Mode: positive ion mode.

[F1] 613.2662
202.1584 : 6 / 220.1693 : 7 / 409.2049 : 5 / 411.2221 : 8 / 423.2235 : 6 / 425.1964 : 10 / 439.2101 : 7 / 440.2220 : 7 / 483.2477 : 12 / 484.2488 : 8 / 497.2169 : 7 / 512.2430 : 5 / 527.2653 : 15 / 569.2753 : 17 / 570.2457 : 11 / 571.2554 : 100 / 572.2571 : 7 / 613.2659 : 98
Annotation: Losses from the precursor: C2H2O to 571.2554, C3H2O3 to 527.2653. No formula scored well. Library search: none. CE 27.5.

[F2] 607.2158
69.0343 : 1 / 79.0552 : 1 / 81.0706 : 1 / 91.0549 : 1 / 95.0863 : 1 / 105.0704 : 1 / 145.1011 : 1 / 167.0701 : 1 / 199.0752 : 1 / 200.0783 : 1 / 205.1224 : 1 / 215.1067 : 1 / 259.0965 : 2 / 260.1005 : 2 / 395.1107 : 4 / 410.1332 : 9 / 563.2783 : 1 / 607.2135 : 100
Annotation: Low-mass fragments fit 145.1011 C11H13+, 105.0704 C8H9+. No formula scored well. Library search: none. CE 27.5.

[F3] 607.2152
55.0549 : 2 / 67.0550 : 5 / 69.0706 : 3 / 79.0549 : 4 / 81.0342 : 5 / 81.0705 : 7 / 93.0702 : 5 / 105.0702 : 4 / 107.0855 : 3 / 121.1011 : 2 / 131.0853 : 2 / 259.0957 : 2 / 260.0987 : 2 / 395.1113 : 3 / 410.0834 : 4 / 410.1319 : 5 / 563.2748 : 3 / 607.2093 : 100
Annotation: Low-mass fragments fit 131.0853 C10H11+, 121.1011 C9H13+, 107.0855 C8H11+, 105.0702 C8H9+, 93.0702 C7H9+. No formula scored well. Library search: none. CE 27.5.

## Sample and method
Source given for the study: Rostellularia procumbens
Mass spectrometer: Q Exactive
Title: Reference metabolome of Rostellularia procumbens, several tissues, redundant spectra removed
